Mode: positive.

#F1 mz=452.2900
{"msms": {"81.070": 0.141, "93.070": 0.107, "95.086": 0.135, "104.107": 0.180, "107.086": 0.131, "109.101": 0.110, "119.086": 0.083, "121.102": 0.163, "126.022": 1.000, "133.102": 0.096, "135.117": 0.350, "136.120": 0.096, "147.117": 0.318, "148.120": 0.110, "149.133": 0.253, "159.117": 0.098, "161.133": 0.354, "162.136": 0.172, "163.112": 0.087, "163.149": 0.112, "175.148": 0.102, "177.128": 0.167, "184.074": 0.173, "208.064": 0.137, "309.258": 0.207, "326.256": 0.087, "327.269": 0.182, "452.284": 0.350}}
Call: By mass alone: 163.149 C12H19+, 163.112 C11H15O+, 161.133 C12H17+, 159.117 C12H15+, 149.133 C11H17+, 147.117 C11H15+, 135.117 C10H15+, 133.102 C10H13+, 121.102 C9H13+, 119.086 C9H11+, 109.101 C8H13+, 107.086 C8H11+, 104.107 C5H14NO+, 95.086 C7H11+, 93.070 C7H9+, 81.070 C6H9+. RT 3.7 min.

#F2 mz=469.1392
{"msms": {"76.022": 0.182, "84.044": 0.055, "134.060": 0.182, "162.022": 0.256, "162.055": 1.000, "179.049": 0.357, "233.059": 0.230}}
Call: By mass alone: 84.044 C4H6NO+. Ranked ion formulas (unconfirmed): C19H25N4O8S+ (100% of fragment height). RT 0.6 min.

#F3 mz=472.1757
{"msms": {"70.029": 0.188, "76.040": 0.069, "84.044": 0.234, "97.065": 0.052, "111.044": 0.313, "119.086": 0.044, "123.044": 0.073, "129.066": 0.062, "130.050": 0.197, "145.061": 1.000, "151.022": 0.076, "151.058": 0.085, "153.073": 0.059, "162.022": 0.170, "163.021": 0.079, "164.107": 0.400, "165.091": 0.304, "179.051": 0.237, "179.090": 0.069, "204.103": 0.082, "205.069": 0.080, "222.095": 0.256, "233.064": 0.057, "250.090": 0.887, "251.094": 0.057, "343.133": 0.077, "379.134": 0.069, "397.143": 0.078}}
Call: By mass alone: 165.091 C10H13O2+, 164.107 C10H14NO+, 145.061 C5H9N2O3+, 130.050 C5H8NO3+, 129.066 C5H9N2O2+, 123.044 C7H7O2+, 111.044 C6H7O2+, 97.065 C6H9O+, 84.044 C4H6NO+, 76.040 C2H6NO2+, 70.029 C3H4NO+. Ranked ion formulas (unconfirmed): C20H30N3O8S+ (95% of fragment height). RT 3.4 min.

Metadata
Source: Mus musculus
Acquired on: Q Exactive
Method: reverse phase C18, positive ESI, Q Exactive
Extract: methanol-water (1:1)
Material: gallbladder
Title: ABX 3D Mouse Plates 1-16
